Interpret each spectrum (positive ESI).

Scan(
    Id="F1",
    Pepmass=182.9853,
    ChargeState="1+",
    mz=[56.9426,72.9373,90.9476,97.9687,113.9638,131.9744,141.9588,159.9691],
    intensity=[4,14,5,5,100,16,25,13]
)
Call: Reads as inorganic or metal-containing ion. Elutes at 321 s.

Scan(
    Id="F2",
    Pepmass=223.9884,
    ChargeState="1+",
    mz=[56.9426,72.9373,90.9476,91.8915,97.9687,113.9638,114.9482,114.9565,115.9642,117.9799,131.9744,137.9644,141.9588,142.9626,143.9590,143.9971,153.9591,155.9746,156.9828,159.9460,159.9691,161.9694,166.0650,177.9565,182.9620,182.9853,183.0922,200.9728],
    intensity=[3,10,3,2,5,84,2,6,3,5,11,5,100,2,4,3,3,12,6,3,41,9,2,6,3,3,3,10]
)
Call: Reads as inorganic or metal-containing ion. Elutes at 322 s.

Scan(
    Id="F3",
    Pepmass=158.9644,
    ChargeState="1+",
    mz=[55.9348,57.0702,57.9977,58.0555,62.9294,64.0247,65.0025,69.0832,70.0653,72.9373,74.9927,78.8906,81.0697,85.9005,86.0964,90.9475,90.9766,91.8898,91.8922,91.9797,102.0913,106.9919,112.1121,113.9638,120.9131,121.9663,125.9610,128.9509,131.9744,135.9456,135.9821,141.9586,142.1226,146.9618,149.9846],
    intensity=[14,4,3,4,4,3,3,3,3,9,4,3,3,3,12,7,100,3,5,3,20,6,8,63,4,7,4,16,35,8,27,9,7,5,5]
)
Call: Reads as inorganic or metal-containing ion. Elutes at 329 s.

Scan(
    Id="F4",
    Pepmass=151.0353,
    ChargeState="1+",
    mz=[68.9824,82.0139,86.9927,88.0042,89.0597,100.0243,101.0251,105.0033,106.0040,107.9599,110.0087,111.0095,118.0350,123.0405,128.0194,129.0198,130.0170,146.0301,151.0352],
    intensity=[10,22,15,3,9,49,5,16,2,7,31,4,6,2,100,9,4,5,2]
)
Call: Probably not a sample metabolite as such: magnesium adduct ion, MgC5H7N2O2+. Elutes at 328 s.

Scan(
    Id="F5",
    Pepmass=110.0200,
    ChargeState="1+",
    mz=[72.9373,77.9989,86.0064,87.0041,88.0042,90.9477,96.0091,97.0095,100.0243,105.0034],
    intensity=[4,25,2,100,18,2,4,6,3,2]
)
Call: Probably not a sample metabolite as such: magnesium adduct ion, MgC2H4N3O+. Elutes at 329 s.

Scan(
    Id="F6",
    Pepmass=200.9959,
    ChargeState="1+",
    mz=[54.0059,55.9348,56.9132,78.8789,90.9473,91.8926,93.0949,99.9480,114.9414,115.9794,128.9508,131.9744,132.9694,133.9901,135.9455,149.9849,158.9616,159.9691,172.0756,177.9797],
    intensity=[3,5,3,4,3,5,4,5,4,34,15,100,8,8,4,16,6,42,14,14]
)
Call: Reads as inorganic or metal-containing ion. Elutes at 320 s.

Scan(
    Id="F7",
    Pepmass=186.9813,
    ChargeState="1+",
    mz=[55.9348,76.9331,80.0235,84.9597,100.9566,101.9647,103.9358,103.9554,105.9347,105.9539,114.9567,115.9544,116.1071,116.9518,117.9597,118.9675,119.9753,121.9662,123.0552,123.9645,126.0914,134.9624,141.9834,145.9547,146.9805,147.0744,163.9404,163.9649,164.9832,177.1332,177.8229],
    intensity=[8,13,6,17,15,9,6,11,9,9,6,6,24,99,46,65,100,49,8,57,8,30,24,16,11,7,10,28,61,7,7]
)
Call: Reads as inorganic or metal-containing ion. Elutes at 329 s.

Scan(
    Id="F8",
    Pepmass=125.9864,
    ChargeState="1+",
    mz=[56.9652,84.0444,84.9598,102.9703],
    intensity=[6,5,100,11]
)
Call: Probably not a sample metabolite as such: calcium adduct ion, CaC3H4NO2+. Elutes at 335 s.

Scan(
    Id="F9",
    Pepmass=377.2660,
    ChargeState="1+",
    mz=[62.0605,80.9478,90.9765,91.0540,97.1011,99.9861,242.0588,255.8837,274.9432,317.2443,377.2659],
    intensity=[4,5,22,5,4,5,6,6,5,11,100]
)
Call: Composition C21H38NaO4+; not identified further. Another ion of the same compound would help confirm this. Elutes at 318 s.

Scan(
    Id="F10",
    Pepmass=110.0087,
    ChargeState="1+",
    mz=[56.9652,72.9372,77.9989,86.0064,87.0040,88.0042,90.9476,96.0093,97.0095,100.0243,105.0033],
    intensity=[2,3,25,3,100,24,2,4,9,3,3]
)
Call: Probably not a sample metabolite as such: magnesium adduct ion, MgC3H4NO2+. Elutes at 329 s.

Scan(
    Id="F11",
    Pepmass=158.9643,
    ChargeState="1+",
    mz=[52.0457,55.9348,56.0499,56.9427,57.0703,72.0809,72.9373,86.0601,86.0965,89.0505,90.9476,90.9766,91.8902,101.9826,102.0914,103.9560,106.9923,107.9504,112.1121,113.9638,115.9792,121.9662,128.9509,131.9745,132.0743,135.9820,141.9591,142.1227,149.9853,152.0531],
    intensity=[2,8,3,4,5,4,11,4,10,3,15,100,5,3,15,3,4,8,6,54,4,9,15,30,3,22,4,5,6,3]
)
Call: Reads as inorganic or metal-containing ion. Elutes at 339 s.

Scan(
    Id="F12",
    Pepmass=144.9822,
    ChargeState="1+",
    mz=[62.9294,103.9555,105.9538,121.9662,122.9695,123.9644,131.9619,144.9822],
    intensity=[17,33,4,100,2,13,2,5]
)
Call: Reads as inorganic or metal-containing ion. Elutes at 324 s.

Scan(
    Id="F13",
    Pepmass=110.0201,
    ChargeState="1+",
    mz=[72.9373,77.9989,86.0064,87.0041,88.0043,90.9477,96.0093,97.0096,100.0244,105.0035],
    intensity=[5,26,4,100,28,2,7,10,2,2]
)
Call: Probably not a sample metabolite as such: magnesium adduct ion, MgC2H4N3O+. Elutes at 339 s.

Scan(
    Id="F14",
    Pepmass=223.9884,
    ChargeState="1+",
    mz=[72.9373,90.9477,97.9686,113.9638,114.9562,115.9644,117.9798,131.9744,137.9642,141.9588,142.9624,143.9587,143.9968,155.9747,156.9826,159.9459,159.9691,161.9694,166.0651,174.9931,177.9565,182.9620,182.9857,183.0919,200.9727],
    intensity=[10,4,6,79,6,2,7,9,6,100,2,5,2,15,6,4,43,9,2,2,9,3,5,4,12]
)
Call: Reads as inorganic or metal-containing ion. Elutes at 333 s.

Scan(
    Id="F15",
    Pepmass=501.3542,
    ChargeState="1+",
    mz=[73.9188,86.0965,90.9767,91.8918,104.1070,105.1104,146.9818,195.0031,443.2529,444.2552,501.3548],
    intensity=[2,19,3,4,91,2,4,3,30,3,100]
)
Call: Low-mass fragments fit 104.1070 C5H14NO+, 86.0965 C5H12N+. Elutes at 326 s.

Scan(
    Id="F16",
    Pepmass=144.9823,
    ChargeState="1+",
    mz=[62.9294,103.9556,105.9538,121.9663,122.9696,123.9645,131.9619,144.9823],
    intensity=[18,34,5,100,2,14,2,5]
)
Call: Reads as inorganic or metal-containing ion. Elutes at 334 s.

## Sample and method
Sample origin: Homo sapiens
Instrument: Q Exactive
Preparation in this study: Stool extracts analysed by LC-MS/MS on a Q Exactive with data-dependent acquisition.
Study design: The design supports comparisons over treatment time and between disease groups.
Material: feces
Clinical group: Crohn's disease
Time: week 1
Dataset: Untargeted Metabolomics Samples UCSD
Accession: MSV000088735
